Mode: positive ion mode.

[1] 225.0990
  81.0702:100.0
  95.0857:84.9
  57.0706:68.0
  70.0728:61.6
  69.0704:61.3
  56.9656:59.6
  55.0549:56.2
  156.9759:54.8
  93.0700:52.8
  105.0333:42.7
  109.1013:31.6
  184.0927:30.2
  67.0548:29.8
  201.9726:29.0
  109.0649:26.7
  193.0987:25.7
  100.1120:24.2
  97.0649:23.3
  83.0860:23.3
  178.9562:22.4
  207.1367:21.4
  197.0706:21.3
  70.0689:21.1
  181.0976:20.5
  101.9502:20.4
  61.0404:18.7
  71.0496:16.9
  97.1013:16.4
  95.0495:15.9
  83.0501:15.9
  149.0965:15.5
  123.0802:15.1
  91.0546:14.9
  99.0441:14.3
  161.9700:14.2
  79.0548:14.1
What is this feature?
Small ions: 109.1013 C8H13+, 100.1120 C6H14N+, 95.0857 C7H11+, 93.0700 C7H9+, 91.0546 C7H7+, 83.0860 C6H11+, 81.0702 C6H9+, 79.0548 C6H7+, 69.0704 C5H9+, 67.0548 C5H7+, 57.0706 C4H9+, 55.0549 C4H7+. RT = 5.5 min

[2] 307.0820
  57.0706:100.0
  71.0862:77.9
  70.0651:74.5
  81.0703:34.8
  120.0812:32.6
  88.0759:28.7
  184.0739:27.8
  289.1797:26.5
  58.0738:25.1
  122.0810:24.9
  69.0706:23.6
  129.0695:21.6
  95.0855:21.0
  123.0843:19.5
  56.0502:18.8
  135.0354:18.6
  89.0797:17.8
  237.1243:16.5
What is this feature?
Small ions: 122.0810 C4H12NO3+, 120.0812 C8H10N+, 88.0759 C4H10NO+, 81.0703 C6H9+, 71.0862 C5H11+, 70.0651 C4H8N+, 69.0706 C5H9+, 57.0706 C4H9+, 56.0502 C3H6N+. Often a marker: 120.0812 (phenylalanine immonium), 70.0651 (proline immonium); isomers are possible. Ranked ion formulas (unconfirmed): C16H11N4O3+, score 0.16. RT = 5.5 min

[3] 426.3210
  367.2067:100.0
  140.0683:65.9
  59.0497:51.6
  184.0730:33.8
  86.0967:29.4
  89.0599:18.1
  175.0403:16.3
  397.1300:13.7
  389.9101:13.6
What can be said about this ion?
Small ions: 89.0599 C4H9O2+, 86.0967 C5H12N+, 59.0497 C3H7O+. Often a marker: 89.0599 (polyethylene glycol unit); isomers are possible. RT = 5.5 min

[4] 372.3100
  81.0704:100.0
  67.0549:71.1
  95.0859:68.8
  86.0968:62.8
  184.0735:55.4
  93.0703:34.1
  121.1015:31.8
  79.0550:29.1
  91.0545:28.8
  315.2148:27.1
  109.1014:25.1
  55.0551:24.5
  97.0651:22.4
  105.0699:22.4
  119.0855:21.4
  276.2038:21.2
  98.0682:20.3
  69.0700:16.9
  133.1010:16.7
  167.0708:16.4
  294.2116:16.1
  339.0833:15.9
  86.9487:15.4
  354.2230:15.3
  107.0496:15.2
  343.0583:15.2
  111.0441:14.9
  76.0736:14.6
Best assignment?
Ranked ion formulas (unconfirmed): C21H42NO4+, score 0.57. Assuming C21H42NO4+: main product ions: 167.0708 C9H11O3+, 133.1010 C10H13+, 121.1015 C9H13+, 119.0855 C9H11+, 111.0441 C6H7O2+, 109.1014 C8H13+, 107.0496 C7H7O+, 105.0699 C8H9+, 97.0651 C6H9O+, 95.0859 C7H11+, 93.0703 C7H9+, 91.0545 C7H7+, 81.0704 C6H9+, 79.0550 C6H7+, 69.0700 C5H9+, 67.0549 C5H7+, 55.0551 C4H7+. RT = 5.5 min

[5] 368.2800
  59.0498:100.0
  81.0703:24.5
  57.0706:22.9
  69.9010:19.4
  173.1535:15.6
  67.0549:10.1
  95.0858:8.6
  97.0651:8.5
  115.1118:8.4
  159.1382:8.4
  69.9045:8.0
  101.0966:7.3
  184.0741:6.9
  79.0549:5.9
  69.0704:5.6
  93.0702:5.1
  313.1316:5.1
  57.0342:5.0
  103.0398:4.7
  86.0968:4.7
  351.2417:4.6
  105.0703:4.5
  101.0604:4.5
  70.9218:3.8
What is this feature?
Tentative composition C21H38NO4+. RT = 5.5 min.
Peak formulas, by exact mass: 57.0342 = C3H5O+ | 57.0706 = C4H9+ | 59.0498 = C3H7O+ | 67.0549 = C5H7+ | 69.0704 = C5H9+ | 79.0549 = C6H7+ | 81.0703 = C6H9+ | 86.0968 = C5H12N+ | 93.0702 = C7H9+ | 95.0858 = C7H11+ | 97.0651 = C6H9O+ | 101.0604 = C5H9O2+ | 101.0966 = C6H13O+ | 103.0398 = C4H7O3+ | 105.0703 = C8H9+ | 115.1118 = C7H15O+ | 159.1382 = C9H19O2+ | 173.1535 = C10H21O2+

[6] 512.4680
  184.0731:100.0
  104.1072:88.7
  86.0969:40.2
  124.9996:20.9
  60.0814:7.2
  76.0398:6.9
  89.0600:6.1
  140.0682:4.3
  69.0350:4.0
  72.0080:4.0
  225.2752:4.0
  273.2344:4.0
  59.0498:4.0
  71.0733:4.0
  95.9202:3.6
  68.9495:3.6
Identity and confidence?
Small ions: 104.1072 C5H14NO+, 89.0600 C4H9O2+, 86.0969 C5H12N+, 76.0398 C2H6NO2+, 60.0814 C3H10N+. Often a marker: 104.1072 (choline); isomers are possible. RT = 5.5 min

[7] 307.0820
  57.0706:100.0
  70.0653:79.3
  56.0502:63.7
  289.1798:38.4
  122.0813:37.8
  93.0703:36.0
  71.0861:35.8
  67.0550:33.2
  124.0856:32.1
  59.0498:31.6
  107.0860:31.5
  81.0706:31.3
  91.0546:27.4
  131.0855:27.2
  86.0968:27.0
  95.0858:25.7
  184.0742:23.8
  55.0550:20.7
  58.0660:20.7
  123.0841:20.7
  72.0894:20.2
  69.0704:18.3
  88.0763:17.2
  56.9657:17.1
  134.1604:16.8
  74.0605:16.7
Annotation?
Tentative composition C16H11N4O3+. The call may need more than this one scan. RT = 5.5 min

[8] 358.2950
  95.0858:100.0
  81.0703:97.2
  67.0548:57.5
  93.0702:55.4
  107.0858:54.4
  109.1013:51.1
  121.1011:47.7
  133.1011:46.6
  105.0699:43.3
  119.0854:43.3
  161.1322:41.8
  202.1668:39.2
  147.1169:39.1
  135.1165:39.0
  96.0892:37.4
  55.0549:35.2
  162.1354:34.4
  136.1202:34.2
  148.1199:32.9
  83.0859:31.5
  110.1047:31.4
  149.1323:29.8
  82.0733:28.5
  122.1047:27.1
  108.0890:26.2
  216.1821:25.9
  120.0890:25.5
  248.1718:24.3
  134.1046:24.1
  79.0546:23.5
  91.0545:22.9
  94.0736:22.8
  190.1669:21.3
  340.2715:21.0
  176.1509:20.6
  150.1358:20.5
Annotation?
Tentative composition C20H40NO4+. A better scan would help confirm this. RT = 5.5 min.
Peak formulas, by exact mass: 55.0549 = C4H7+ | 67.0548 = C5H7+ | 79.0546 = C6H7+ | 81.0703 = C6H9+ | 83.0859 = C6H11+ | 91.0545 = C7H7+ | 93.0702 = C7H9+ | 95.0858 = C7H11+ | 105.0699 = C8H9+ | 107.0858 = C8H11+ | 109.1013 = C8H13+ | 119.0854 = C9H11+ | 121.1011 = C9H13+ | 133.1011 = C10H13+ | 135.1165 = C10H15+ | 147.1169 = C11H15+ | 149.1323 = C11H17+ | 161.1322 = C12H17+

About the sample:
Organism: Papio
Instrument: Q Exactive
Study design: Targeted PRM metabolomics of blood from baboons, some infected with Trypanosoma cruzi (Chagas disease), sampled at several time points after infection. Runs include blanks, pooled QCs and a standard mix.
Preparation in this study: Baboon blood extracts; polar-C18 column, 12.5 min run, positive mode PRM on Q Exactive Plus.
Material: blood
Method: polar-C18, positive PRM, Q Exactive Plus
Dataset: Massive UTEP BB Pos PRM 04192019
